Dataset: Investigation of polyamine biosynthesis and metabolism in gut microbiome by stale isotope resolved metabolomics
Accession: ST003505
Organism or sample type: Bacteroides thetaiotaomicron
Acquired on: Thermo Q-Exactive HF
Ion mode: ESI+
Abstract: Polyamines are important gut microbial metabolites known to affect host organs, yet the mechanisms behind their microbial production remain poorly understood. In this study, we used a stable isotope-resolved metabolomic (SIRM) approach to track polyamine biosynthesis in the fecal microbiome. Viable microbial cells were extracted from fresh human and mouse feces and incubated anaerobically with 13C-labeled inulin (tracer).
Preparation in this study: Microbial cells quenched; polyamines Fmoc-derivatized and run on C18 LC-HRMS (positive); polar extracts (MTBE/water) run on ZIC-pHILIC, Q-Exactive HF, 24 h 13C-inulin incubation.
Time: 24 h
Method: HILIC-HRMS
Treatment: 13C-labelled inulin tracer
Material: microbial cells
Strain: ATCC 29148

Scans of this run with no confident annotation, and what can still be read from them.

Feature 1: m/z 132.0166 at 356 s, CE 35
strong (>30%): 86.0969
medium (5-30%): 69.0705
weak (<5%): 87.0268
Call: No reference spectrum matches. No confident formula. The spectrum may be mixed.

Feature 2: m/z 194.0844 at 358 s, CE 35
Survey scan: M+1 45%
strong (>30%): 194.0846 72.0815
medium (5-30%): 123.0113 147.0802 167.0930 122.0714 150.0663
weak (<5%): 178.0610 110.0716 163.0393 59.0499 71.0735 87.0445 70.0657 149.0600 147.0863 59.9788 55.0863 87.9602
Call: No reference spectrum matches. No confident formula. By mass alone: 87.0445 C4H7O2+, 72.0815 C4H10N+, 70.0657 C4H8N+.

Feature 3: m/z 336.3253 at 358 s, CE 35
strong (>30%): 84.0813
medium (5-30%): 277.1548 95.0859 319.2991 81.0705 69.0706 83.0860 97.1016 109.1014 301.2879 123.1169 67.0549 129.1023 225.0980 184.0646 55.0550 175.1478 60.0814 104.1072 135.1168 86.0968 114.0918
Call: Tentative composition C22H42NO+. Confidence 0.78.
Peak assignments: m/z 55.0550 C4H7+; m/z 60.0814 C3H10N+; m/z 67.0549 C5H7+; m/z 69.0706 C5H9+; m/z 81.0705 C6H9+; m/z 83.0860 C6H11+; m/z 84.0813 C5H10N+; m/z 86.0968 C5H12N+; m/z 95.0859 C7H11+; m/z 97.1016 C7H13+; m/z 104.1072 C5H14NO+; m/z 109.1014 C8H13+; m/z 114.0918 C6H12NO+; m/z 123.1169 C9H15+; m/z 135.1168 C10H15+; m/z 175.1478 C13H19+

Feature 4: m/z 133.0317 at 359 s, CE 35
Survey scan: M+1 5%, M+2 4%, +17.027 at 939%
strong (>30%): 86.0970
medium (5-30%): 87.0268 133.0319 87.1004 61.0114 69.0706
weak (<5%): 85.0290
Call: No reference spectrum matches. No confident formula. Losses from the precursor: CH2O2 to 87.0268.

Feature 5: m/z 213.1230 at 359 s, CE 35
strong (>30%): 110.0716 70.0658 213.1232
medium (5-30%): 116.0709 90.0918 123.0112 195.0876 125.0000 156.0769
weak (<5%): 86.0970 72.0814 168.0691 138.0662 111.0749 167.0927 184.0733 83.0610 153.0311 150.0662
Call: Ion C10H17N2O3+, likely [M+H]+ of C10H16N2O3; structure open. The spectrum may be mixed.

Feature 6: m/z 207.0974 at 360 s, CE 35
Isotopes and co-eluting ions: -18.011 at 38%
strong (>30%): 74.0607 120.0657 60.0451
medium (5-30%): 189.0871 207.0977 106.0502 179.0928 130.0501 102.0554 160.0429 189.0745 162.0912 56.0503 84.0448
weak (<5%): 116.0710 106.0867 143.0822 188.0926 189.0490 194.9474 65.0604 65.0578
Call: [M+H]+ of C7H14N2O5; a weak lead is Serinylthreonine, CC(O)C(NC(=O)C(N)CO)C(=O)O or something close to it. Likely class: Carboxylic acids and derivatives. Confidence 0.70.
Peak assignments: m/z 56.0503 C3H6N+; m/z 60.0451 C2H6NO+; m/z 74.0607 C3H8NO+; m/z 84.0448 C4H6NO+; m/z 102.0554 C4H8NO2+; m/z 106.0502 C3H8NO3+; m/z 106.0867 C4H12NO2+; m/z 116.0710 C5H10NO2+ (C2H5NO3 lost); m/z 120.0657 C4H10NO3+ (C3H5NO2 lost); m/z 130.0501 C5H8NO3+ (C2H7NO2 lost); m/z 189.0871 C7H13N2O4+ (H2O lost); m/z 207.0977 C7H15N2O5+ (precursor)
Structure candidates for C7H14N2O5 [M+H]+, most likely first: Serinylthreonine, CC(O)C(NC(=O)C(N)CO)C(=O)O (0.70); something else (0.30)

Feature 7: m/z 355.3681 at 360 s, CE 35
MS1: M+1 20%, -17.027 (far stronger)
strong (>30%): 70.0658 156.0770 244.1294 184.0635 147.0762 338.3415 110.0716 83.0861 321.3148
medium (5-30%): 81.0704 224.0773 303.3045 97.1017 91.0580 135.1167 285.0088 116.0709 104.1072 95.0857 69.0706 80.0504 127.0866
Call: Tentative composition C22H47N2O+.

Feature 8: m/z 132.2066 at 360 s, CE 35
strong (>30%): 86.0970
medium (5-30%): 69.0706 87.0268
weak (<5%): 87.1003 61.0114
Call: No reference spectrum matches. No confident formula. The spectrum may be mixed.

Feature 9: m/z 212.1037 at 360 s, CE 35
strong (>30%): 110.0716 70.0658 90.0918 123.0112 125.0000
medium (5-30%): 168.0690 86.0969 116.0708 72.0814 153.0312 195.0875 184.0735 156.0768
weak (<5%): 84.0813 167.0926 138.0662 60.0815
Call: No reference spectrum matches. No confident formula. By mass alone: 156.0768 C6H10N3O2+, 116.0708 C5H10NO2+, 110.0716 C5H8N3+, 90.0918 C4H12NO+, 86.0969 C5H12N+, 72.0814 C4H10N+, 70.0658 C4H8N+. Possible markers: 110.0716 (histidine immonium), 70.0658 (proline immonium). The spectrum may be mixed.

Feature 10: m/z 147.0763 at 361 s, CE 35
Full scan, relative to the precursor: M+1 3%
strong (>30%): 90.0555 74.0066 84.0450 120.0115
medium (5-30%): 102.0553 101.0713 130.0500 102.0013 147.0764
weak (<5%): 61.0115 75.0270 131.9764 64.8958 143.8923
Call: [M+H]+ of C5H10N2O3; a weak lead is Glycyl-Alanine, CC(NC(=O)CN)C(=O)O or something close to it. Confidence 0.68.
Peak assignments: m/z 84.0450 C4H6NO+ (CH5NO2 lost); m/z 90.0555 C3H8NO2+ (C2H3NO lost); m/z 101.0713 C4H9N2O+ (CH2O2 lost); m/z 102.0553 C4H8NO2+ (CH3NO lost); m/z 130.0500 C5H8NO3+ (NH3 lost); m/z 147.0764 C5H11N2O3+ (precursor)
Structure candidates for C5H10N2O3 [M+H]+, most likely first: Glycyl-Alanine, CC(NC(=O)CN)C(=O)O (0.68); glycylsarcosine, CN(CC(=O)O)C(=O)CN (0.06); something else (0.26)

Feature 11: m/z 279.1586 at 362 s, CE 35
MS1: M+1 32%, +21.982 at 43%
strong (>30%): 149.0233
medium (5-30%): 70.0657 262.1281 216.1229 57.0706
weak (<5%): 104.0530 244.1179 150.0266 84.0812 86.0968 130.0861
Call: Ion C16H23O4+, likely [M+H]+ of C16H22O4; structure open. Likely class: Benzene and substituted derivatives. Confidence 0.87.
Peak assignments: m/z 57.0706 C4H9+; m/z 149.0233 C8H5O3+
Structure candidates for C16H22O4 [M+H]+, most likely first: Dibutyl phthalate, CCCCOC(=O)c1ccccc1C(=O)OCCCC (0.30); Diisobutyl phthalate, CC(C)COC(=O)c1ccccc1C(=O)OCC(C)C (0.13); MEHP, CCCCC(CC)COC(=O)c1ccccc1C(=O)O (0.05); Octyl hydrogen phthalate, CCCCCCCCOC(=O)c1ccccc1C(=O)O (0.05); something else (0.47)

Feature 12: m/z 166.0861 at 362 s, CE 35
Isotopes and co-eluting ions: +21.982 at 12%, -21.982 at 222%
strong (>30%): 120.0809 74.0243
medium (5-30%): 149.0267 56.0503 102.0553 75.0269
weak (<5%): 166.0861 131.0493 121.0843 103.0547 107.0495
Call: Ion formula C9H12NO2+; adduct and structure open. Likely class: Carboxylic acids and derivatives. This scan alone may not settle the call. Confidence 0.98.
Peak assignments: m/z 56.0503 C3H6N+; m/z 74.0243 C2H4NO2+ (C7H8 lost); m/z 102.0553 C4H8NO2+ (C5H4 lost); m/z 120.0809 C8H10N+ (CH2O2 lost); m/z 166.0861 C9H12NO2+ (precursor)

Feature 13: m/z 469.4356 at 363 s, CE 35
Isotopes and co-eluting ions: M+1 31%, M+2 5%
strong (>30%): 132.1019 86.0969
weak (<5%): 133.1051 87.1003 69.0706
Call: Tentative composition C28H57N2O3+. Confidence 0.87.
Peak assignments: m/z 86.0969 C5H12N+; m/z 132.1019 C6H14NO2+

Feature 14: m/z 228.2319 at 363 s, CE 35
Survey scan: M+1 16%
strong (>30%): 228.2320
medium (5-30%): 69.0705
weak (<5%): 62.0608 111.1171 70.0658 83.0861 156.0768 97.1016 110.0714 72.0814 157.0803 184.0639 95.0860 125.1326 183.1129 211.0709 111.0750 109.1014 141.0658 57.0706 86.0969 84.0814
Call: Ion C14H30NO+, likely [M+H]+ of C14H29NO; structure open. Confidence 0.80.
Peak assignments: m/z 57.0706 C4H9+; m/z 62.0608 C2H8NO+; m/z 69.0705 C5H9+; m/z 70.0658 C4H8N+; m/z 72.0814 C4H10N+; m/z 83.0861 C6H11+; m/z 84.0814 C5H10N+; m/z 86.0969 C5H12N+; m/z 95.0860 C7H11+; m/z 97.1016 C7H13+; m/z 109.1014 C8H13+; m/z 111.1171 C8H15+; m/z 125.1326 C9H17+; m/z 228.2320 C14H30NO+ (precursor)
Structure candidates for C14H29NO [M+H]+, most likely first: 2-(dodec-1-enylamino)ethanol, CCCCCCCCCCC=CNCCO (0.11); 2-(cyclododecylamino)ethanol, OCCNC1CCCCCCCCCCC1 (0.08); something else (0.81)

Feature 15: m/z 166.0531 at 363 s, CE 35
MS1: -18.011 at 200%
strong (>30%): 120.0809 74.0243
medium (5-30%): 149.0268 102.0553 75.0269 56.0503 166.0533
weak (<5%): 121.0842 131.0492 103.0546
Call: Likely Methionine sulfoxide, C[S+]([O-])CCC(N)C(=O)O (C5H11NO3S, [M+H]+). Some main peaks are unassigned, so the spectrum may be mixed.

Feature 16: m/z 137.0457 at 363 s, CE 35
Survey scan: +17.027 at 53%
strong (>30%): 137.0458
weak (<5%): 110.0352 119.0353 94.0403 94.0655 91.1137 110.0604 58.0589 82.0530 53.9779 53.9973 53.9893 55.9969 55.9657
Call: [M+H]+ of C5H4N4O; a weak lead is Hypoxanthine, Oc1ncnc2nc[nH]c12 or something close to it.

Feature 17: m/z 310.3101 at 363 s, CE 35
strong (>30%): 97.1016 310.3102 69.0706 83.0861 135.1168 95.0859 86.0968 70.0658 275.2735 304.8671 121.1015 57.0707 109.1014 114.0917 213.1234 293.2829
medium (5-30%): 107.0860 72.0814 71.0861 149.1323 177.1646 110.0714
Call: Ion formula C20H40NO+; adduct and structure open. Confidence 0.99.
Peak assignments: m/z 57.0707 C4H9+; m/z 69.0706 C5H9+; m/z 70.0658 C4H8N+; m/z 71.0861 C5H11+; m/z 72.0814 C4H10N+; m/z 83.0861 C6H11+; m/z 86.0968 C5H12N+; m/z 95.0859 C7H11+; m/z 97.1016 C7H13+; m/z 107.0860 C8H11+; m/z 109.1014 C8H13+; m/z 114.0917 C6H12NO+; m/z 121.1015 C9H13+; m/z 135.1168 C10H15+; m/z 149.1323 C11H17+; m/z 275.2735 C20H35+ (H2O + NH3 lost); m/z 310.3102 C20H40NO+ (precursor)

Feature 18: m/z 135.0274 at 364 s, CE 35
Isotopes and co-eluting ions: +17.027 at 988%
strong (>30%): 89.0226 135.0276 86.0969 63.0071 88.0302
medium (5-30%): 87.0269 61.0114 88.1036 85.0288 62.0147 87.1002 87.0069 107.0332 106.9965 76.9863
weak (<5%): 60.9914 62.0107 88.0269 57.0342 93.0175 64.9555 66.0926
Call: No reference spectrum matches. No confident formula. Losses from the precursor: CH2O2 to 89.0226. By mass alone: 85.0288 C4H5O2+.

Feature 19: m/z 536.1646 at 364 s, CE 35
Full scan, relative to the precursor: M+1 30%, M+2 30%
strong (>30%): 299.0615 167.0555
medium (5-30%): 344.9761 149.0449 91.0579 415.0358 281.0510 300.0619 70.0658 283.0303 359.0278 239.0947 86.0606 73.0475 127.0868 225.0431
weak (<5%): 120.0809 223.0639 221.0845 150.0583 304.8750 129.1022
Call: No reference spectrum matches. No confident formula. By mass alone: 149.0449 C5H9O5+, 127.0868 C6H11N2O+, 86.0606 C4H8NO+, 70.0658 C4H8N+.

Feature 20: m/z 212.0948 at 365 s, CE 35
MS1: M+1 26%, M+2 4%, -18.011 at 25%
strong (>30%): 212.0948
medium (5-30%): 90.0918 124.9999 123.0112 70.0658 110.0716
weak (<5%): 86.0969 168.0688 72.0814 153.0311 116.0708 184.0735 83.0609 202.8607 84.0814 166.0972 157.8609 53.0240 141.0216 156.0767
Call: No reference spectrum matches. No confident formula. By mass alone: 110.0716 C5H8N3+, 90.0918 C4H12NO+, 86.0969 C5H12N+, 84.0814 C5H10N+, 83.0609 C4H7N2+, 72.0814 C4H10N+, 70.0658 C4H8N+. Possible markers: 110.0716 (histidine immonium), 70.0658 (proline immonium).

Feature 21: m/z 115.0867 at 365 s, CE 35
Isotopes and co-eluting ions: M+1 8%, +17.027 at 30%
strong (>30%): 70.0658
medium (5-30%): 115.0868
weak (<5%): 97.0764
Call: Ion C5H11N2O+, likely [M+H]+ of C5H10N2O; structure open. Likely class: Carboxylic acids and derivatives. Confidence 0.90.
Peak assignments: m/z 70.0658 C4H8N+ (CH3NO lost); m/z 115.0868 C5H11N2O+ (precursor)
Structure candidates, most likely first: 3-aminopiperidin-2-one, NC1CCCNC1=O as [M+H]+ (0.21); prolinamide, NC(=O)C1CCCN1 as [M+H]+ (0.06); Ornithine, NCCCC(N)C(=O)O as [M+H-H2O]+ (0.05); something else (0.68)

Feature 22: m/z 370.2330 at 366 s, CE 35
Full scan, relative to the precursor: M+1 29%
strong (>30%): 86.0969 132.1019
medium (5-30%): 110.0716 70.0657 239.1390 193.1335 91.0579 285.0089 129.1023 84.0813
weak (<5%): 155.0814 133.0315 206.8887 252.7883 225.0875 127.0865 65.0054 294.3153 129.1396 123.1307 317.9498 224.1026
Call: Tentative composition C18H32N3O5+. Confidence 0.74.
Peak assignments: m/z 70.0657 C4H8N+; m/z 84.0813 C5H10N+; m/z 86.0969 C5H12N+; m/z 110.0716 C5H8N3+; m/z 129.1023 C6H13N2O+; m/z 132.1019 C6H14NO2+; m/z 155.0814 C7H11N2O2+; m/z 193.1335 C11H17N2O+; m/z 239.1390 C12H19N2O3+
